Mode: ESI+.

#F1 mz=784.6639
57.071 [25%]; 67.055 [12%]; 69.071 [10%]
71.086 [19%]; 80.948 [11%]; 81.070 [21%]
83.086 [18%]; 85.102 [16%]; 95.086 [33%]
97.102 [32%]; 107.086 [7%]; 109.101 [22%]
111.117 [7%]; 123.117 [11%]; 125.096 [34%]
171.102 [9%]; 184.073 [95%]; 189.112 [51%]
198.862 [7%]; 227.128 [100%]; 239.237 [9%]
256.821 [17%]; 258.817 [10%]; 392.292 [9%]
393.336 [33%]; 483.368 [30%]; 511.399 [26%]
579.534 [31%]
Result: Fragments with one fitting formula: 125.096 C8H13O+, 123.117 C9H15+, 111.117 C8H15+, 109.101 C8H13+, 107.086 C8H11+, 97.102 C7H13+, 95.086 C7H11+, 85.102 C6H13+, 83.086 C6H11+, 81.070 C6H9+, 71.086 C5H11+, 69.071 C5H9+, 67.055 C5H7+. Retention time: 25.9 min.

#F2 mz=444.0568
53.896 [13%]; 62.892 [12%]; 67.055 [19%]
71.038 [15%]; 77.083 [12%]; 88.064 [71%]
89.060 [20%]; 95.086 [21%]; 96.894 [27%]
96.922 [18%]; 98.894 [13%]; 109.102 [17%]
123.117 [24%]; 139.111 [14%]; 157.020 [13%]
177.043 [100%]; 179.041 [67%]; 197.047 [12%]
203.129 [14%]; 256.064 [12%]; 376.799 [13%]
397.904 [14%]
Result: Fragments with one fitting formula: 123.117 C9H15+, 109.102 C8H13+, 95.086 C7H11+, 89.060 C4H9O2+, 67.055 C5H7+. Often a marker: 89.060 (polyethylene glycol unit); isomers are possible. Retention time: 26.0 min.

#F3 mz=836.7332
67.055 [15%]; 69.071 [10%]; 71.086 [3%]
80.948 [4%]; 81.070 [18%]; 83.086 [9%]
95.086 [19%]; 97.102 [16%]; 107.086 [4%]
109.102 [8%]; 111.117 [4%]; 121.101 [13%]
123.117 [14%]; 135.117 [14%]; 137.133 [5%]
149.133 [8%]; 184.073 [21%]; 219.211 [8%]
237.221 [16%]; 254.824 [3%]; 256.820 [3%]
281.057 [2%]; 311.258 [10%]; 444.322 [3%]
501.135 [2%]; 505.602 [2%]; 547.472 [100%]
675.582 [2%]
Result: Tentative composition C51H98NO7+. Likely class: Glycerolipids. Estimated probability 0.81. Retention time: 25.9 min.
Peak assignments: 237.221 C16H29O+ | 219.211 C16H27+ | 184.073 C9H12O4+• | 149.133 C11H17+ | 137.133 C10H17+ | 135.117 C10H15+ | 123.117 C9H15+ | 121.101 C9H13+ | 111.117 C8H15+ | 109.102 C8H13+ | 97.102 C7H13+ | 95.086 C7H11+ | 83.086 C6H11+ | 81.070 C6H9+ | 69.071 C5H9+ | 67.055 C5H7+

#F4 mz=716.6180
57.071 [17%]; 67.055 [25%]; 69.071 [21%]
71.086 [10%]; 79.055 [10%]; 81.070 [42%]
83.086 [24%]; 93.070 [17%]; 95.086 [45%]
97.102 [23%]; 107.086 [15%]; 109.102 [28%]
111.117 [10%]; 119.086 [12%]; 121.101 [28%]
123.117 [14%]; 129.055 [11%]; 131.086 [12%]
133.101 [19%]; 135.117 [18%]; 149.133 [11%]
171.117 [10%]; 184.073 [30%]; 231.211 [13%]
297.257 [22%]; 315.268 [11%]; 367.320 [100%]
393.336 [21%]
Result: Likely formula C45H78O5 ([M+NH4]+, ion C45H82NO5+). Likely class: Glycerolipids. Estimated probability 0.95. Retention time: 25.8 min.
Peak assignments: 367.320 C23H43O3+ | 297.257 C22H33+ | 231.211 C17H27+ | 184.073 C9H12O4+• | 171.117 C13H15+ | 149.133 C11H17+ | 135.117 C10H15+ | 133.101 C10H13+ | 131.086 C10H11+ | 129.055 C6H9O3+ | 123.117 C9H15+ | 121.101 C9H13+ | 119.086 C9H11+ | 111.117 C8H15+ | 109.102 C8H13+ | 107.086 C8H11+ | 97.102 C7H13+ | 95.086 C7H11+ | 93.070 C7H9+ | 83.086 C6H11+ | 81.070 C6H9+ | 79.055 C6H7+ | 71.086 C5H11+ | 69.071 C5H9+ | 67.055 C5H7+ | 57.071 C4H9+

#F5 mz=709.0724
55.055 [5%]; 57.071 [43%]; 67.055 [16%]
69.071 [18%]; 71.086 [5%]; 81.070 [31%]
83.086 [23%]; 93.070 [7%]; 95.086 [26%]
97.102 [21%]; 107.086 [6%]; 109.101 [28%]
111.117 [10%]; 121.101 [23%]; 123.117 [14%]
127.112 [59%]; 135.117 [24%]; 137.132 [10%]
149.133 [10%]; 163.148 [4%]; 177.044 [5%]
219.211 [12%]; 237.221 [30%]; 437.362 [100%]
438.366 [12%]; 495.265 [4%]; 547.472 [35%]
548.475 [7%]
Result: Fragments with one fitting formula: 149.133 C11H17+, 137.132 C10H17+, 135.117 C10H15+, 127.112 C8H15O+, 123.117 C9H15+, 121.101 C9H13+, 111.117 C8H15+, 109.101 C8H13+, 107.086 C8H11+, 97.102 C7H13+, 95.086 C7H11+, 93.070 C7H9+, 83.086 C6H11+, 81.070 C6H9+, 69.071 C5H9+, 67.055 C5H7+. Retention time: 25.9 min.

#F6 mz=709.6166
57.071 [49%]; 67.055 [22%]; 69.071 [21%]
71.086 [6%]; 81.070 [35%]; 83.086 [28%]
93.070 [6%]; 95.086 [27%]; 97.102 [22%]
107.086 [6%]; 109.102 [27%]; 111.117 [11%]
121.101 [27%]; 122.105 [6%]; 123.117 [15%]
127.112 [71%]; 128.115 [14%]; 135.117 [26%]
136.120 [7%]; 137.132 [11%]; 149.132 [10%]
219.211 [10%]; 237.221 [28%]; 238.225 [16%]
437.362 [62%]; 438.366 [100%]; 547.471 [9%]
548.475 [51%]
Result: The ion is C43H82NO6+. Likely class: Glycerolipids. What was isolated is the M+1 isotope of that ion. Estimated probability 0.98. Retention time: 26.0 min.

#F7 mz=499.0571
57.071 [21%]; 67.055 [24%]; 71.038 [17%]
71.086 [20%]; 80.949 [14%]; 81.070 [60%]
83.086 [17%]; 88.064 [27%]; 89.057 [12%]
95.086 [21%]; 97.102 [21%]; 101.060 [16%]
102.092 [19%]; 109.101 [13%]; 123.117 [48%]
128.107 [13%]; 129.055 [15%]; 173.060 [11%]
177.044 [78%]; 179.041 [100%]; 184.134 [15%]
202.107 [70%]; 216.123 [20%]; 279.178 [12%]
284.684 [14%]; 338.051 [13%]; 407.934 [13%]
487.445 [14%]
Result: Fragments with one fitting formula: 129.055 C6H9O3+, 123.117 C9H15+, 109.101 C8H13+, 102.092 C5H12NO+, 101.060 C5H9O2+, 97.102 C7H13+, 95.086 C7H11+, 83.086 C6H11+, 81.070 C6H9+, 71.086 C5H11+, 67.055 C5H7+, 57.071 C4H9+. Ranked ion formulas (unconfirmed): C20H20ClN2O9S+ 0.09. Retention time: 26.0 min.

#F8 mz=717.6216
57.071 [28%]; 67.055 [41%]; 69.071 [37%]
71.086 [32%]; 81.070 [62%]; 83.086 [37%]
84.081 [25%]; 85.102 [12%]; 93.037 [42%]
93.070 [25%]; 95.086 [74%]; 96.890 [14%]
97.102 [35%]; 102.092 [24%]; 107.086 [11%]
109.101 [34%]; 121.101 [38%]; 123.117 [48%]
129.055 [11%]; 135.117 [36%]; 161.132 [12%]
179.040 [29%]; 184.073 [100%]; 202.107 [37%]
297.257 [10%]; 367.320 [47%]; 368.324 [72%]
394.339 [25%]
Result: Fragments with one fitting formula: 161.132 C12H17+, 135.117 C10H15+, 129.055 C6H9O3+, 123.117 C9H15+, 121.101 C9H13+, 109.101 C8H13+, 107.086 C8H11+, 102.092 C5H12NO+, 97.102 C7H13+, 95.086 C7H11+, 93.070 C7H9+, 85.102 C6H13+, 84.081 C5H10N+, 83.086 C6H11+, 81.070 C6H9+, 71.086 C5H11+, 69.071 C5H9+, 67.055 C5H7+, 57.071 C4H9+. Often a marker: 84.081 (lysine or pipecolate immonium); isomers are possible. Retention time: 25.9 min.

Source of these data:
Source given for the study: Bathymodiolus antarcticus|1684310
Instrument: Q Exactive
Preparation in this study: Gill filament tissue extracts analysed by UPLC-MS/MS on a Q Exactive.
Sample: material: gill filament
Dataset: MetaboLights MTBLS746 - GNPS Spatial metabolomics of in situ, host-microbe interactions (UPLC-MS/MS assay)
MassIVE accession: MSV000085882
